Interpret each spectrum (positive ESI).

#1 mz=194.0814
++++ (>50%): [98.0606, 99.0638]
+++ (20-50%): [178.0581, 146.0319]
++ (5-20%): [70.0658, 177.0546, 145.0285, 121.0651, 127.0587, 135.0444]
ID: Best ion formula, uncertain: C10H12NO3+. This scan alone may not settle the call. Some main peaks are unassigned, so the spectrum may be mixed. Retention time: 8.4 min.

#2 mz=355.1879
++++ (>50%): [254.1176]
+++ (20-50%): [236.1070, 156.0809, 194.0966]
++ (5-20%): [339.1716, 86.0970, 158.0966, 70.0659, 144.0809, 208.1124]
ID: Best ion formula, uncertain: C20H28NaO4+. This spectrum alone may not be enough to confirm it. Some main peaks are unassigned, so the spectrum may be mixed. Retention time: 8.4 min.

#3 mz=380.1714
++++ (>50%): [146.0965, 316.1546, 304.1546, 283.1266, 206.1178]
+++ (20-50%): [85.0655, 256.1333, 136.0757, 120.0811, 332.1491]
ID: Ranked ion formulas (unconfirmed): C19H26NO7+ (score 0.76, explains 82%). The first would be C19H25NO7 as [M+H]+. Under C19H26NO7+: peaks explained: 316.1546 C18H22NO4+, 304.1546 C17H22NO4+, 256.1333 C16H18NO2+, 206.1178 C12H16NO2+, 146.0965 C10H12N+, 136.0757 C8H10NO+, 120.0811 C8H10N+, 85.0655 C5H9O+. Retention time: 8.5 min.

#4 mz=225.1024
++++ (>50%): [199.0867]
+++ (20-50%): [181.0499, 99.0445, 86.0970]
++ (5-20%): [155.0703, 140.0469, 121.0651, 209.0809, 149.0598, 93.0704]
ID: Small ions: 121.0651 C8H9O+, 86.0970 C5H12N+. Often a marker: 86.0970 (leucine or isoleucine immonium); isomers are possible. Retention time: 8.4 min.

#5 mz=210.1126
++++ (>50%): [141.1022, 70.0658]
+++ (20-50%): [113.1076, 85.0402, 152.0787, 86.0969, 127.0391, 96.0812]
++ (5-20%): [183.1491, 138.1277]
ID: Best ion formula, uncertain: C11H16NO3+. Some main peaks are unassigned, so the spectrum may be mixed. Retention time: 8.5 min.

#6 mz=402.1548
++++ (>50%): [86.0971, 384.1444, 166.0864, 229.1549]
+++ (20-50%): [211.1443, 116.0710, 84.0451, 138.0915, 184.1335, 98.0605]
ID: Precursor loses H2O to 384.1444. Small ions: 138.0915 C8H12NO+, 116.0710 C5H10NO2+, 98.0605 C5H8NO+, 86.0971 C5H12N+, 84.0451 C4H6NO+. Often a marker: 86.0971 (leucine or isoleucine immonium), 84.0451 (glutamate or glutamine fragment); isomers are possible. Retention time: 8.5 min.

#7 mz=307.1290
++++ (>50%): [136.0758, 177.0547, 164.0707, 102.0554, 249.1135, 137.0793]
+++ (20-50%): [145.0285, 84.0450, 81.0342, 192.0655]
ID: Best ion formula, uncertain: C15H19N2O5+. Estimated probability 0.58. Retention time: 8.4 min.
Assigned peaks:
81.0342 = C5H5O+
84.0450 = C4H6NO+
102.0554 = C4H8NO2+
136.0758 = C8H10NO+
145.0285 = C9H5O2+
164.0707 = C9H10NO2+
177.0547 = C10H9O3+
192.0655 = C10H10NO3+
249.1135 = C14H17O4+ (loss of CH2N2O)

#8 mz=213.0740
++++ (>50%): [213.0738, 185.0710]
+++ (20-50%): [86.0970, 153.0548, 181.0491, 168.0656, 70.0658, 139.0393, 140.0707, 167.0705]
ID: Precursor loses CH4O to 181.0491. Small ions: 168.0656 C8H10NO3+, 153.0548 C8H9O3+, 140.0707 C7H10NO2+, 139.0393 C7H7O3+. Retention time: 8.5 min.

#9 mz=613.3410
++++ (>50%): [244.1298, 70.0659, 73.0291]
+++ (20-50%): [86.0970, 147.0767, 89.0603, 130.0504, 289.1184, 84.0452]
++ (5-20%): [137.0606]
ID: Small ions: 147.0767 C5H11N2O3+, 130.0504 C5H8NO3+, 89.0603 C4H9O2+, 86.0970 C5H12N+. Often a marker: 89.0603 (polyethylene glycol unit), 86.0970 (leucine or isoleucine immonium); isomers are possible. Retention time: 8.5 min.

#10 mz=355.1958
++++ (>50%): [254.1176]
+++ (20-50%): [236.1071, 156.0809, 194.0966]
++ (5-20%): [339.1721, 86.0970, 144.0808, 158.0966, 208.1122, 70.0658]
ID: Small ions: 158.0966 C11H12N+, 156.0809 C11H10N+, 144.0808 C10H10N+, 86.0970 C5H12N+. Retention time: 8.4 min.

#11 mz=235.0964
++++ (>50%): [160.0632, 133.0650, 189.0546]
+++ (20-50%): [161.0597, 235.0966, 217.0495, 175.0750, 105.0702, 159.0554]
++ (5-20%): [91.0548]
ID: Precursor loses C2H6O to 189.0546, C2H4O2 to 175.0750. Small ions: 159.0554 C9H7N2O+, 105.0702 C8H9+, 91.0548 C7H7+. Often a marker: 91.0548 (benzyl or tropylium); isomers are possible. Retention time: 8.3 min.

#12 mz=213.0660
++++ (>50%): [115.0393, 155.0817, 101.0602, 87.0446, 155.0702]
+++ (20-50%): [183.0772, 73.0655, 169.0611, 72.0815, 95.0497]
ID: Small ions: 101.0602 C5H9O2+, 87.0446 C4H7O2+. Retention time: 8.3 min.

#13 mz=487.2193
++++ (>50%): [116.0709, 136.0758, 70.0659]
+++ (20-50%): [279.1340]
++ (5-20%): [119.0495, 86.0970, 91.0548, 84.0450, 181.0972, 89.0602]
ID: C24H31N4O7+; most likely C24H30N4O7 as [M+H]+. No structure assigned. Estimated probability 0.82. Retention time: 8.4 min.
Assigned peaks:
70.0659 = C4H8N+
84.0450 = C4H6NO+
86.0970 = C5H12N+
91.0548 = C7H7+
116.0709 = C5H10NO2+
119.0495 = C8H7O+
136.0758 = C8H10NO+
181.0972 = C9H13N2O2+
279.1340 = C14H19N2O4+

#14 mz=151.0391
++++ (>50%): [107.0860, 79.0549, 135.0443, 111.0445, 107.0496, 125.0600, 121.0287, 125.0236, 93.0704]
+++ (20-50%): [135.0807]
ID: Ion formula C8H7O3+; adduct and structure open. Retention time: 8.4 min.

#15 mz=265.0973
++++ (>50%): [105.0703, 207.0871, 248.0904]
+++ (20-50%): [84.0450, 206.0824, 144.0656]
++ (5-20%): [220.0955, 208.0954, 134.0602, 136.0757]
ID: Ion formula C16H13N2O2+; adduct and structure open. This scan alone may not settle the call. Some main peaks are unassigned, so the spectrum may be mixed. Retention time: 8.4 min.

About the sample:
Study organism: Streptomyces
Mass spectrometer: Q Exactive
Extract: methanol
Genotype: wild type
Dataset: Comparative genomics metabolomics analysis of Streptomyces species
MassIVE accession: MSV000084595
